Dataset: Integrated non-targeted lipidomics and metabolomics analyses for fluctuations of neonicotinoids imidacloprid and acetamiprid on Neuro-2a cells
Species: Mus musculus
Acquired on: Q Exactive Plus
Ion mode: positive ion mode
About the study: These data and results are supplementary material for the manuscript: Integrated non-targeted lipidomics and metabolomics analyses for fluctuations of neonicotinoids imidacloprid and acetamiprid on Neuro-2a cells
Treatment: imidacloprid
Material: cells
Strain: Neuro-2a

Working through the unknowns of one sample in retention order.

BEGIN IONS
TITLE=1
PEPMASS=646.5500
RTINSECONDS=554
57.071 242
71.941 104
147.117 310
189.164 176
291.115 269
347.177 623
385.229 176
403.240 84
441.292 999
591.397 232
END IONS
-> Low-mass fragments fit 147.117 C11H15+, 57.071 C4H9+.

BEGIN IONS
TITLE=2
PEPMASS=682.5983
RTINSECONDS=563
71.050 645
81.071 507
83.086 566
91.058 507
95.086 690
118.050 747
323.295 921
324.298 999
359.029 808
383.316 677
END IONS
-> The ion is C41H80NO6+. Likely class: Glycerolipids.
Peak assignments: 383.316 C23H43O4+ | 323.295 C21H39O2+ | 95.086 C7H11+ | 83.086 C6H11+ | 81.071 C6H9+ | 71.050 C4H7O+

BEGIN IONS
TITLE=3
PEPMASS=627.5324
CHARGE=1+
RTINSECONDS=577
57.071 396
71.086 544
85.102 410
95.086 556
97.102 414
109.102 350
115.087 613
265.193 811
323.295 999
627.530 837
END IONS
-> Low-mass fragments fit 115.087 C5H11N2O+, 109.102 C8H13+, 97.102 C7H13+, 95.086 C7H11+, 85.102 C6H13+, 71.086 C5H11+.

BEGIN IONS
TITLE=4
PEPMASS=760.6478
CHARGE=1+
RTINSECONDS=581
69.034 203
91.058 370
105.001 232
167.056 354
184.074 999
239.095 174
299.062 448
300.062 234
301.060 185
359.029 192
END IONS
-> Low-mass fragments fit 69.034 C4H5O+.

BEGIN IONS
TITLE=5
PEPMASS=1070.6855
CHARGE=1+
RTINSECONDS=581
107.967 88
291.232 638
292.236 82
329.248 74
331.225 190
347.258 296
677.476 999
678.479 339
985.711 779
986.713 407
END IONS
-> Unassigned.

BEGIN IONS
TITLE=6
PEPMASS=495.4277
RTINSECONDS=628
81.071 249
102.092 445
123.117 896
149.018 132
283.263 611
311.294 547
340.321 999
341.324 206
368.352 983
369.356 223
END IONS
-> Low-mass fragments fit 102.092 C5H12NO+, 81.071 C6H9+. Formula candidates: C28H55N4O3+, score 0.11.

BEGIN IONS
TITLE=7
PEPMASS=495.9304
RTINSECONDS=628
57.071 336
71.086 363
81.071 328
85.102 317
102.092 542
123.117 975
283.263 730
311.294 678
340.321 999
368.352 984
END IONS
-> Low-mass fragments fit 102.092 C5H12NO+, 85.102 C6H13+, 81.071 C6H9+, 71.086 C5H11+, 57.071 C4H9+.

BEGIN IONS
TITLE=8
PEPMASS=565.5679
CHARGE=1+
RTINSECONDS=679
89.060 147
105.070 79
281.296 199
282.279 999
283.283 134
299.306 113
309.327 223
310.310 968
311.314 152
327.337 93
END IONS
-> Likely N-[2-(hexadecanoylamino)ethyl]octadecanamide, CCCCCCCCCCCCCCCCCC(=O)NCCNC(=O)CCCCCCCCCCCCCCC or a close isomer (C36H72N2O2, [M+H]+).
Peak assignments: 327.337 C20H43N2O+ | 309.327 C20H41N2+ | 299.306 C18H39N2O+ | 282.279 C18H36NO+ | 281.296 C18H37N2+ | 105.070 C8H9+
Possible structures for C36H72N2O2 [M+H]+ (probability): N-[2-(hexadecanoylamino)ethyl]octadecanamide, CCCCCCCCCCCCCCCCCC(=O)NCCNC(=O)CCCCCCCCCCCCCCC (0.71) | not listed (0.29)

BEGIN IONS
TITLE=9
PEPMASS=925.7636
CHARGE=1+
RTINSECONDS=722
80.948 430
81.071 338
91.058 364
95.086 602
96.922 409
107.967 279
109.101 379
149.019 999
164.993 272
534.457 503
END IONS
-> The ion is C57H106KO6+. This ion alone may not settle the call.

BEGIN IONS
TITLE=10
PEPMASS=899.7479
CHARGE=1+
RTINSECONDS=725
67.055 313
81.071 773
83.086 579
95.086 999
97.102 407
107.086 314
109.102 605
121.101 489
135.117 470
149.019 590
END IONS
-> Best ion formula, uncertain: C55H104KO6+.
Peak assignments: 135.117 C10H15+ | 121.101 C9H13+ | 109.102 C8H13+ | 107.086 C8H11+ | 97.102 C7H13+ | 95.086 C7H11+ | 83.086 C6H11+ | 81.071 C6H9+ | 67.055 C5H7+

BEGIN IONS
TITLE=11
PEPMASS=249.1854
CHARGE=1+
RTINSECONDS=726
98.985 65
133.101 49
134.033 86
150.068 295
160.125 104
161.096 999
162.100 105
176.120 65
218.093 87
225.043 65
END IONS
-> C16H25O2+; most likely C16H24O2 as [M+H]+. No structure assigned.
Peak assignments: 161.096 C11H13O+ (C5H12O lost) | 160.125 C12H16+• | 150.068 C9H10O2+• | 133.101 C10H13+

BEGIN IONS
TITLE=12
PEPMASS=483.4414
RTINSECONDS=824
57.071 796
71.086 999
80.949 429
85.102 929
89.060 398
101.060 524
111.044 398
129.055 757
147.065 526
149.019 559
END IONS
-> C30H59O4+; most likely C30H58O4 as [M+H]+. No structure assigned. Likely class: Fatty Acyls.
Peak assignments: 147.065 C6H11O4+ | 129.055 C6H9O3+ | 111.044 C6H7O2+ | 101.060 C5H9O2+ | 85.102 C6H13+ | 71.086 C5H11+ | 57.071 C4H9+
Possible structures for C30H58O4 [M+H]+ (probability): bis(10-methylundecyl) hexanedioate, CC(C)CCCCCCCCCOC(=O)CCCCC(=O)OCCCCCCCCCC(C)C (0.18) | didodecyl hexanedioate, CCCCCCCCCCCCOC(=O)CCCCC(=O)OCCCCCCCCCCCC (0.11) | not listed (0.71)

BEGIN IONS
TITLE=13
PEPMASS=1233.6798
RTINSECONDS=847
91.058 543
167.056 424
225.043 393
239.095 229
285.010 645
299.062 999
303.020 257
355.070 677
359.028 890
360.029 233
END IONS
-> Reads as siloxane background ion.

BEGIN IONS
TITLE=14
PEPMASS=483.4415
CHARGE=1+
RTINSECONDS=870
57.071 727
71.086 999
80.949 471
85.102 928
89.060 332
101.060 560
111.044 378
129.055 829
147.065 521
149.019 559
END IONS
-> C30H59O4+; most likely C30H58O4 as [M+H]+. No structure assigned. Likely class: Fatty Acyls.
Peak assignments: 147.065 C6H11O4+ | 129.055 C6H9O3+ | 111.044 C6H7O2+ | 101.060 C5H9O2+ | 85.102 C6H13+ | 71.086 C5H11+ | 57.071 C4H9+
Possible structures for C30H58O4 [M+H]+ (probability): bis(10-methylundecyl) hexanedioate, CC(C)CCCCCCCCCOC(=O)CCCCC(=O)OCCCCCCCCCC(C)C (0.18) | didodecyl hexanedioate, CCCCCCCCCCCCOC(=O)CCCCC(=O)OCCCCCCCCCCCC (0.11) | not listed (0.71)

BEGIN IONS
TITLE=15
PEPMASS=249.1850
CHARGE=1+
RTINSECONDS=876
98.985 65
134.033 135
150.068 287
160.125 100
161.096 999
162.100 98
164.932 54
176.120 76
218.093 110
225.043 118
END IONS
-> C16H25O2+; most likely C16H24O2 as [M+H]+. No structure assigned.
Peak assignments: 161.096 C11H13O+ (C5H12O lost) | 160.125 C12H16+• | 150.068 C9H10O2+•

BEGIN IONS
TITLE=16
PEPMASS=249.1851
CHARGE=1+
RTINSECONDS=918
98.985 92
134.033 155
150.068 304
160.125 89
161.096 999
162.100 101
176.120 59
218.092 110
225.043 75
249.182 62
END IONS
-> C16H25O2+; most likely C16H24O2 as [M+H]+. No structure assigned.
Peak assignments: 161.096 C11H13O+ (C5H12O lost) | 150.068 C9H10O2+•

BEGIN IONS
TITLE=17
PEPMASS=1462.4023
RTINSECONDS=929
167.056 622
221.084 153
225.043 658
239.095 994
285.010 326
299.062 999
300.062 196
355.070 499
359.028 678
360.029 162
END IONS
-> Reads as siloxane background ion.

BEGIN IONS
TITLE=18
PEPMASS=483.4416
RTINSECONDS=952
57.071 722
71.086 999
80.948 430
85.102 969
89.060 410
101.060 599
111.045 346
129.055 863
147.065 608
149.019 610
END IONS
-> C30H59O4+; most likely C30H58O4 as [M+H]+. No structure assigned. Likely class: Fatty Acyls.
Peak assignments: 147.065 C6H11O4+ | 129.055 C6H9O3+ | 111.045 C6H7O2+ | 101.060 C5H9O2+ | 85.102 C6H13+ | 71.086 C5H11+ | 57.071 C4H9+
Possible structures for C30H58O4 [M+H]+ (probability): bis(10-methylundecyl) hexanedioate, CC(C)CCCCCCCCCOC(=O)CCCCC(=O)OCCCCCCCCCC(C)C (0.18) | didodecyl hexanedioate, CCCCCCCCCCCCOC(=O)CCCCC(=O)OCCCCCCCCCCCC (0.11) | not listed (0.71)

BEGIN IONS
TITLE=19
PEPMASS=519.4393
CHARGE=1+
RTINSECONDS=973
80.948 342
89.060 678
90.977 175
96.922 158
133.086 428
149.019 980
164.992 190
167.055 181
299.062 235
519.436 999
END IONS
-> Low-mass fragments fit 133.086 C6H13O3+, 89.060 C4H9O2+.

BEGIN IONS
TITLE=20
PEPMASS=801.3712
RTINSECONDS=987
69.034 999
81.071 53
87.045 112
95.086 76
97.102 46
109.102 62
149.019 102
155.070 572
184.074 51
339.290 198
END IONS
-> Low-mass fragments fit 109.102 C8H13+, 95.086 C7H11+, 87.045 C4H7O2+, 81.071 C6H9+, 69.034 C4H5O+.

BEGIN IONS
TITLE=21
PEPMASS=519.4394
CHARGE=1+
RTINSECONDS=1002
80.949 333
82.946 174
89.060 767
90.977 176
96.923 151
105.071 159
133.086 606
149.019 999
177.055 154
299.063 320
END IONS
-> Low-mass fragments fit 133.086 C6H13O3+, 105.071 C8H9+, 89.060 C4H9O2+.

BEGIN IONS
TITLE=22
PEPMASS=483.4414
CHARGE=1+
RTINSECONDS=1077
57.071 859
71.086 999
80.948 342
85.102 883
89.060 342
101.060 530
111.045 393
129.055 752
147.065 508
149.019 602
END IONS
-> C30H59O4+; most likely C30H58O4 as [M+H]+. No structure assigned.
Peak assignments: 147.065 C6H11O4+ | 129.055 C6H9O3+ | 111.045 C6H7O2+ | 101.060 C5H9O2+ | 85.102 C6H13+ | 71.086 C5H11+ | 57.071 C4H9+
Possible structures for C30H58O4 [M+H]+ (probability): bis(10-methylundecyl) hexanedioate, CC(C)CCCCCCCCCOC(=O)CCCCC(=O)OCCCCCCCCCC(C)C (0.18) | didodecyl hexanedioate, CCCCCCCCCCCCOC(=O)CCCCC(=O)OCCCCCCCCCCCC (0.11) | not listed (0.71)

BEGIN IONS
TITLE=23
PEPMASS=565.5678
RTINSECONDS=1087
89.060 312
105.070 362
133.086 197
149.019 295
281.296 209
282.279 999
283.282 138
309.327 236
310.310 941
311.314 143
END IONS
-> [M+H]+ of C36H72N2O2; a weak lead is N-[2-(hexadecanoylamino)ethyl]octadecanamide, CCCCCCCCCCCCCCCCCC(=O)NCCNC(=O)CCCCCCCCCCCCCCC or something close to it.
Peak assignments: 310.310 C20H40NO+ | 309.327 C20H41N2+ | 282.279 C18H36NO+ | 281.296 C18H37N2+ | 105.070 C8H9+
Possible structures for C36H72N2O2 [M+H]+ (probability): N-[2-(hexadecanoylamino)ethyl]octadecanamide, CCCCCCCCCCCCCCCCCC(=O)NCCNC(=O)CCCCCCCCCCCCCCC (0.68) | not listed (0.32)

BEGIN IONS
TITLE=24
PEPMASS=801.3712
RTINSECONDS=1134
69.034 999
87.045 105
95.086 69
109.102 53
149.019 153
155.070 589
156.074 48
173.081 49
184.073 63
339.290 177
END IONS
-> Low-mass fragments fit 109.102 C8H13+, 95.086 C7H11+, 87.045 C4H7O2+, 69.034 C4H5O+.

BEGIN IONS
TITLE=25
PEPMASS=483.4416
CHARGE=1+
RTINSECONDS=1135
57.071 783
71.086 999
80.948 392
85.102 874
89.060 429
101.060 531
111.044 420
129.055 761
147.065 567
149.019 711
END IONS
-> C30H59O4+; most likely C30H58O4 as [M+H]+. No structure assigned. Likely class: Fatty Acyls.
Peak assignments: 147.065 C6H11O4+ | 129.055 C6H9O3+ | 111.044 C6H7O2+ | 101.060 C5H9O2+ | 85.102 C6H13+ | 71.086 C5H11+ | 57.071 C4H9+
Possible structures for C30H58O4 [M+H]+ (probability): bis(10-methylundecyl) hexanedioate, CC(C)CCCCCCCCCOC(=O)CCCCC(=O)OCCCCCCCCCC(C)C (0.18) | didodecyl hexanedioate, CCCCCCCCCCCCOC(=O)CCCCC(=O)OCCCCCCCCCCCC (0.11) | not listed (0.71)

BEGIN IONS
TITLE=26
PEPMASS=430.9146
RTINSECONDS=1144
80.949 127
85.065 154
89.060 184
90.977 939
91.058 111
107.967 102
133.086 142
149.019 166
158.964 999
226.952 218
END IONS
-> Low-mass fragments fit 133.086 C6H13O3+, 89.060 C4H9O2+, 85.065 C5H9O+.

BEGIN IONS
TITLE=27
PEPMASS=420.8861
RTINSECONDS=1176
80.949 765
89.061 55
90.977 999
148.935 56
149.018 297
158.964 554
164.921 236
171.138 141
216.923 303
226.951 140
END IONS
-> Reads as inorganic or metal-containing ion.

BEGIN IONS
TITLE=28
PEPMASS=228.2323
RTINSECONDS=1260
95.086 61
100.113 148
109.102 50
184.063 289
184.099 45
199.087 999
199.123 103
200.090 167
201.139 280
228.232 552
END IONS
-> Best ion formula, uncertain: C14H30NO+. This spectrum alone may not be enough to confirm it. Much of the strong signal is not assigned to this ion.
